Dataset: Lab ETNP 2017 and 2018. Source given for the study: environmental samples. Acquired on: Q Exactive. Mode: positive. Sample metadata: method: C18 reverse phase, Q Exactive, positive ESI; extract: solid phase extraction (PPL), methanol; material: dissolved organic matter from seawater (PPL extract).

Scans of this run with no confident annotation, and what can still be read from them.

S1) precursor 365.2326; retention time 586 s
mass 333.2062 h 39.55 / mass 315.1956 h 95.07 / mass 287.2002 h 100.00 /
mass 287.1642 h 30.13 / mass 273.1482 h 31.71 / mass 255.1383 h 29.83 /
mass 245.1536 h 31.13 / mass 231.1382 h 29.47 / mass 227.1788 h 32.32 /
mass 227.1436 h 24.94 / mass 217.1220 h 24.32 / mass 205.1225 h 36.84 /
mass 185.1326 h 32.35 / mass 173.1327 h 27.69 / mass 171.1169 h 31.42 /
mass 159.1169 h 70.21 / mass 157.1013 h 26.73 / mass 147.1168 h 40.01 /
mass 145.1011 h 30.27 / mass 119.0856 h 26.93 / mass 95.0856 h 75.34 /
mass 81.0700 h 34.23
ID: Likely formula C21H32O5 ([M+H]+, ion C21H33O5+).
Peak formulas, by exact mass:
- 81.0700: C6H9+
- 95.0856: C7H11+
- 119.0856: C9H11+
- 145.1011: C11H13+
- 147.1168: C11H15+
- 157.1013: C12H13+
- 159.1169: C12H15+
- 171.1169: C13H15+ loss of C8H18O5
- 173.1327: C13H17+ loss of C8H16O5
- 185.1326: C14H17+ loss of C7H16O5
- 205.1225: C13H17O2+ loss of C8H16O3
- 217.1220: C14H17O2+ loss of C7H16O3
- 227.1788: C17H23+ loss of C4H10O5
- 231.1382: C15H19O2+ loss of C6H14O3
- 245.1536: C16H21O2+ loss of C5H12O3
- 287.1642: C18H23O3+ loss of C3H10O2
- 287.2002: C19H27O2+ loss of C2H6O3
- 315.1956: C20H27O3+ loss of CH6O2
- 333.2062: C20H29O4+ loss of CH4O

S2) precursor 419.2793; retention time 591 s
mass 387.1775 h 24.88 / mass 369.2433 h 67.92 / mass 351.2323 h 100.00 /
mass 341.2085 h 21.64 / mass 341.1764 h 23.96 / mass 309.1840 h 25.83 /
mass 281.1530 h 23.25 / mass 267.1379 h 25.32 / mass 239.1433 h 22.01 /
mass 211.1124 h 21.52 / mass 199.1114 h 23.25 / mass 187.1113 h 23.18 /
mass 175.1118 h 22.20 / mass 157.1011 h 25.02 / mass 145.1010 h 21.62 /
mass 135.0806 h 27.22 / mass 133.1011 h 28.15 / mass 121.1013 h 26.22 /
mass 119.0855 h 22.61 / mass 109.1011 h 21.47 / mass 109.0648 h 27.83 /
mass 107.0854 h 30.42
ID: Likely formula C25H38O5 ([M+H]+, ion C25H39O5+).
Peak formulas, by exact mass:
- 107.0854: C8H11+
- 109.0648: C7H9O+
- 109.1011: C8H13+
- 119.0855: C9H11+
- 121.1013: C9H13+
- 133.1011: C10H13+
- 135.0806: C9H11O+
- 145.1010: C11H13+
- 157.1011: C12H13+
- 175.1118: C12H15O+
- 187.1113: C13H15O+
- 199.1114: C14H15O+
- 211.1124: C15H15O+
- 351.2323: C24H31O2+ loss of CH8O3
- 369.2433: C24H33O3+ loss of CH6O2

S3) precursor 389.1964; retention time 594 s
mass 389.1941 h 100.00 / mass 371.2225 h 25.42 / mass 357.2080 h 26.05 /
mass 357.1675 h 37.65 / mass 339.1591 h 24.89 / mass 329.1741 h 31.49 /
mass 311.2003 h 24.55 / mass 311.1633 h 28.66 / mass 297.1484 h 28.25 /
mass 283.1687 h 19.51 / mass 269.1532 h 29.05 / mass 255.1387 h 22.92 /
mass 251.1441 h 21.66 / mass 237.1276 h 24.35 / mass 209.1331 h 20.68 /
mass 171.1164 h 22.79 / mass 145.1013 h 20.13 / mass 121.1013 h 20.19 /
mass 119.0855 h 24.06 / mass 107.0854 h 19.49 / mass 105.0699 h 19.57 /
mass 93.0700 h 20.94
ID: Composition C22H29O6+; not identified further.
Peak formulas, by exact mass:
- 93.0700: C7H9+
- 105.0699: C8H9+
- 107.0854: C8H11+
- 119.0855: C9H11+
- 121.1013: C9H13+
- 145.1013: C11H13+
- 171.1164: C13H15+
- 209.1331: C16H17+ loss of C6H12O6
- 237.1276: C17H17O+ loss of C5H12O5
- 251.1441: C18H19O+ loss of C4H10O5
- 255.1387: C17H19O2+ loss of C5H10O4
- 269.1532: C18H21O2+ loss of C4H8O4
- 283.1687: C19H23O2+ loss of C3H6O4
- 297.1484: C19H21O3+ loss of C3H8O3
- 311.1633: C20H23O3+ loss of C2H6O3
- 311.2003: C21H27O2+ loss of CH2O4
- 329.1741: C20H25O4+ loss of C2H4O2
- 339.1591: C21H23O4+ loss of CH6O2
- 389.1941: C22H29O6+ precursor

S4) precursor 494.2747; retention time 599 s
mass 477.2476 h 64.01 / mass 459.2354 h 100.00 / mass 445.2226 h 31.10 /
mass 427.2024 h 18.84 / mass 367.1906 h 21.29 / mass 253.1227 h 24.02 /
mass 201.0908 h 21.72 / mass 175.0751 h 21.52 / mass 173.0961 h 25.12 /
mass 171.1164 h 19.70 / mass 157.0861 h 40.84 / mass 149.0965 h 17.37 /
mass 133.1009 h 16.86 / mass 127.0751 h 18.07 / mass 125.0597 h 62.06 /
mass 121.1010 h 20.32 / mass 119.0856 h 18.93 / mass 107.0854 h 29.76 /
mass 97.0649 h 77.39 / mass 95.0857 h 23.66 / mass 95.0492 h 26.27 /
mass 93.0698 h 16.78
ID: Best ion formula, uncertain: C26H40NO8+.
Peak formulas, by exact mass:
- 93.0698: C7H9+
- 95.0492: C6H7O+
- 95.0857: C7H11+
- 97.0649: C6H9O+
- 107.0854: C8H11+
- 119.0856: C9H11+
- 121.1010: C9H13+
- 125.0597: C7H9O2+
- 127.0751: C7H11O2+
- 133.1009: C10H13+
- 149.0965: C10H13O+
- 157.0861: C8H13O3+
- 171.1164: C13H15+
- 173.0961: C12H13O+
- 175.0751: C11H11O2+
- 201.0908: C13H13O2+
- 253.1227: C17H17O2+
- 367.1906: C23H27O4+ loss of C3H13NO4
- 445.2226: C25H33O7+ loss of CH7NO
- 477.2476: C26H37O8+ loss of NH3

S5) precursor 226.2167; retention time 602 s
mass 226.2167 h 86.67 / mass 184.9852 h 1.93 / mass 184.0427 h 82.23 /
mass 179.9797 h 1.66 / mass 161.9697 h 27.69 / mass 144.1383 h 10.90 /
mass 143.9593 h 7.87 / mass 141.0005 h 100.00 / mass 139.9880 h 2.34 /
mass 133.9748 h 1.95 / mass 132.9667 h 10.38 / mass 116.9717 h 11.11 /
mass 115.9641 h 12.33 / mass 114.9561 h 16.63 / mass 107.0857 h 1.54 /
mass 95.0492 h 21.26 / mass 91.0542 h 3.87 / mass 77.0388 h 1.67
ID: Best ion formula, uncertain: C14H28NO+. A better scan would help confirm this. Some main peaks are unassigned, so the spectrum may be mixed.

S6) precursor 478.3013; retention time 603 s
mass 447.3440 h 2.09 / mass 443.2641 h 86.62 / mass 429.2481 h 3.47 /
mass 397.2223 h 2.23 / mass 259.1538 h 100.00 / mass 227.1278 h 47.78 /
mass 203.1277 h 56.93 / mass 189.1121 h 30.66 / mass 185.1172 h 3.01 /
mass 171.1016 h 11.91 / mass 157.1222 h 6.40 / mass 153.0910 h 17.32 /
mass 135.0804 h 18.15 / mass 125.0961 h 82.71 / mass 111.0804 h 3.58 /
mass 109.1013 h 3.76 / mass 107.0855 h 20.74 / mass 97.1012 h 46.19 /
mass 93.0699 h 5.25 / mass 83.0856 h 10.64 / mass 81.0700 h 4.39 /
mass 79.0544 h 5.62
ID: Best ion formula, uncertain: C23H44NO9+.
Peak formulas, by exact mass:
- 79.0544: C6H7+
- 81.0700: C6H9+
- 83.0856: C6H11+
- 93.0699: C7H9+
- 97.1012: C7H13+
- 107.0855: C8H11+
- 125.0961: C8H13O+
- 135.0804: C9H11O+
- 153.0910: C9H13O2+
- 157.1222: C9H17O2+
- 171.1016: C9H15O3+
- 189.1121: C9H17O4+
- 203.1277: C10H19O4+
- 227.1278: C12H19O4+
- 259.1538: C13H23O5+
- 443.2641: C23H39O8+ loss of H2O + NH3

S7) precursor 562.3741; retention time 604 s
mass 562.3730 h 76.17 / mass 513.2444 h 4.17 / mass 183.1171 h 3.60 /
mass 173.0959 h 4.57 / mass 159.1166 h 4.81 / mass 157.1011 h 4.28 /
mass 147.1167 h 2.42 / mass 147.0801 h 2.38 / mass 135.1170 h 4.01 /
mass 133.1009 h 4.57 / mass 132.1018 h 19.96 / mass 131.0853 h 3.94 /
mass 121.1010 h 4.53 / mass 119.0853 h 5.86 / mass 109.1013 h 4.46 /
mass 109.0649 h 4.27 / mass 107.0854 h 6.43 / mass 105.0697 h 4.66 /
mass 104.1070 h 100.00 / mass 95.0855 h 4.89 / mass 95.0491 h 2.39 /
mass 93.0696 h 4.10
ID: Tentatively LDGCC 22:6, CCC=CCC=CCC=CCC=CCC=CCC=CCCC(=O)OCC(O)COC(OCC[N+](C)(C)C)C(=O)[O-] or a related isomer (C32H51NO7, [M+H]+).
Peak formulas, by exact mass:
- 93.0696: C7H9+
- 95.0855: C7H11+
- 104.1070: C5H14NO+
- 105.0697: C8H9+
- 107.0854: C8H11+
- 109.0649: C7H9O+
- 109.1013: C8H13+
- 119.0853: C9H11+
- 121.1010: C9H13+
- 132.1018: C6H14NO2+
- 133.1009: C10H13+
- 135.1170: C10H15+
- 157.1011: C12H13+
- 159.1166: C12H15+
- 173.0959: C12H13O+
- 562.3730: C32H52NO7+ precursor
Ranked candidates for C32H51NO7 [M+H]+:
- 63% LDGCC 22:6, CCC=CCC=CCC=CCC=CCC=CCC=CCCC(=O)OCC(O)COC(OCC[N+](C)(C)C)C(=O)[O-]
- 3% CCC=CCC=CCC=CCC=CCC=CCC=CCCC(=O)OC(CO)COC(OCC[N+](C)(C)C)C(=O)[O-] (in silico)
- 34% not listed

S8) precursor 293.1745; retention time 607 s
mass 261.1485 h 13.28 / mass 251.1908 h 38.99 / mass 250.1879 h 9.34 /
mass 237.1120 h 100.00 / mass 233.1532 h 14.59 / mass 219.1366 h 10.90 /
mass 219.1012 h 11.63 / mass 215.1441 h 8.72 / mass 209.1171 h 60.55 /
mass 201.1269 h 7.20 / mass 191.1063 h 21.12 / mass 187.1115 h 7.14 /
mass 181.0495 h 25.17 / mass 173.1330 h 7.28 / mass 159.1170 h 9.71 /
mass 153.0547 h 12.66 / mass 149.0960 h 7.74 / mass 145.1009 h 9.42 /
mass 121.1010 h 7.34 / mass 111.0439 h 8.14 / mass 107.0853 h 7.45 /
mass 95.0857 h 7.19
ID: Likely formula C17H24O4 ([M+H]+, ion C17H25O4+).
Peak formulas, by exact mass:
- 95.0857: C7H11+ loss of C10H14O4
- 107.0853: C8H11+ loss of C9H14O4
- 111.0439: C6H7O2+ loss of C11H18O2
- 121.1010: C9H13+ loss of C8H12O4
- 145.1009: C11H13+ loss of C6H12O4
- 149.0960: C10H13O+ loss of C7H12O3
- 153.0547: C8H9O3+ loss of C9H16O
- 159.1170: C12H15+ loss of C5H10O4
- 173.1330: C13H17+ loss of C4H8O4
- 181.0495: C9H9O4+ loss of C8H16
- 187.1115: C13H15O+ loss of C4H10O3
- 191.1063: C12H15O2+ loss of C5H10O2
- 201.1269: C14H17O+ loss of C3H8O3
- 209.1171: C12H17O3+ loss of C5H8O
- 219.1012: C13H15O3+ loss of C4H10O
- 233.1532: C15H21O2+ loss of C2H4O2
- 237.1120: C13H17O4+ loss of C4H8
- 261.1485: C16H21O3+ loss of CH4O
